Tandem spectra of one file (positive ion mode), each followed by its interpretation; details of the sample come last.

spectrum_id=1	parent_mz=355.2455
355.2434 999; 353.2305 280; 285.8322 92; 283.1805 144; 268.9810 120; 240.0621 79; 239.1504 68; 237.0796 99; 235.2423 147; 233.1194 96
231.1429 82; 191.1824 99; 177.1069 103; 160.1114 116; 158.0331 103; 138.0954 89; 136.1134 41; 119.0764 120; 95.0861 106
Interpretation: Small ions: 160.1114 C11H14N+, 95.0861 C7H11+. No formula scored well. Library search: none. Eluted at 11.5 min.

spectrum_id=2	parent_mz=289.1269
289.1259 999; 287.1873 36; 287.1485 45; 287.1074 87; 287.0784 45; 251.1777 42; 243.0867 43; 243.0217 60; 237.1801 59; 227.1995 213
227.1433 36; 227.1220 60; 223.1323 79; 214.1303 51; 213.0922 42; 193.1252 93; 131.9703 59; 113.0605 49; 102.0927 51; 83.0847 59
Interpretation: Small ions: 113.0605 C6H9O2+, 83.0847 C6H11+. No formula scored well. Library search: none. Eluted at 11.6 min.

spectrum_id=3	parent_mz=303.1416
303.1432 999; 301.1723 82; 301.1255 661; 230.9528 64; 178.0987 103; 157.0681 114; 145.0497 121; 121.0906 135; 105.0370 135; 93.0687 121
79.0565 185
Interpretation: Ranked ion formulas (unconfirmed): C18H23O2S+ 0.13. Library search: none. Eluted at 11.6 min.

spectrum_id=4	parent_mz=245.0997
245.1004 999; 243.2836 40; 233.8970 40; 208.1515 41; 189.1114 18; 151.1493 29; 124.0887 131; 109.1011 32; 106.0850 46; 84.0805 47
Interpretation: Small ions: 84.0805 C5H10N+. Often a marker: 84.0805 (lysine or pipecolate immonium); isomers are possible. No formula scored well. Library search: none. Eluted at 12.5 min.

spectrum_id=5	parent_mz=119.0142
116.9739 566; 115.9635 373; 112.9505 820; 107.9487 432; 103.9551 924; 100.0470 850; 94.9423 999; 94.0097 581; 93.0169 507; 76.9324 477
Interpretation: Likely inorganic or metal-containing ion. This scan alone may not settle the call. Confidence 0.65. Eluted at 12.8 min.

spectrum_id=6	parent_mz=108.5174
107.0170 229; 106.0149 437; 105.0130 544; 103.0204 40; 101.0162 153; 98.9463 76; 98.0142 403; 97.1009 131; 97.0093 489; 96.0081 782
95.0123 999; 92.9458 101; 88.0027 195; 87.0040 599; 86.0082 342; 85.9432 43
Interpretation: No formula scored well. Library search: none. Eluted at 12.8 min.

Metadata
Instrument: maXis
Study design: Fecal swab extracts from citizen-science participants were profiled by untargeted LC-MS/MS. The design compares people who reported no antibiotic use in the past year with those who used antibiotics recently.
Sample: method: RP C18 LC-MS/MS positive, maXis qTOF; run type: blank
Project: AMG 500 antibiotics 09222016
